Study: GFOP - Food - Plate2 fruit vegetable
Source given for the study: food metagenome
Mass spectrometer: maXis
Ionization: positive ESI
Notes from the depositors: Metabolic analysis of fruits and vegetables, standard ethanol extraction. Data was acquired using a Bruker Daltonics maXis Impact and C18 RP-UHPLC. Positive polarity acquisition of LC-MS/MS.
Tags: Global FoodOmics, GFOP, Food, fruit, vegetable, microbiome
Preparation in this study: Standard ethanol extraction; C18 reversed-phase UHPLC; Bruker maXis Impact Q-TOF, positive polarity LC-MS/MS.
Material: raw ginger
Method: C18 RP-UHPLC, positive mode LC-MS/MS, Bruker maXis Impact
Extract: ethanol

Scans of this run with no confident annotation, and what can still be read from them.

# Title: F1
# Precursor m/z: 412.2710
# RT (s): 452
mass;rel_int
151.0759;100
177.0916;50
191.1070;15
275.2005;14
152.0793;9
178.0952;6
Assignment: [M+NH4]+ of C22H34O6; probably CCCCCC(CC(CCc1ccc(OC)c(OC)c1)OC(C)=O)OC(C)=O or a near isomer.
Ranked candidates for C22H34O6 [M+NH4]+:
0.76 CCCCCC(CC(CCc1ccc(OC)c(OC)c1)OC(C)=O)OC(C)=O
0.24 other
Annotated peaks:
275.2005 C18H27O2+
191.1070 C12H15O2+
177.0916 C11H13O2+
151.0759 C9H11O2+

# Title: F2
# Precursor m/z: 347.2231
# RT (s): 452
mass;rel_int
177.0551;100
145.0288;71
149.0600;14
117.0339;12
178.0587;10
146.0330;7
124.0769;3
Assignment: Tentatively CCCCCCCCCC(=O)C=C(O)C=Cc1ccc(O)c(OC)c1 or a related isomer (C21H30O4, [M+H]+).
Ranked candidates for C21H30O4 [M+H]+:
0.42 CCCCCCCCCC(=O)C=C(O)C=Cc1ccc(O)c(OC)c1
0.58 other
Annotated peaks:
177.0551 C10H9O3+
149.0600 C9H9O2+
145.0288 C9H5O2+
117.0339 C8H5O+

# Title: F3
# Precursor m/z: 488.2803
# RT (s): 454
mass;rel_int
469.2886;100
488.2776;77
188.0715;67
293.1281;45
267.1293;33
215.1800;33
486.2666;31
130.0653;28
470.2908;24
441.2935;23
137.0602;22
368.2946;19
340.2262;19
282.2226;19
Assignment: Tentative composition C29H39NNaO4+. Another ion of the same compound would help confirm this.
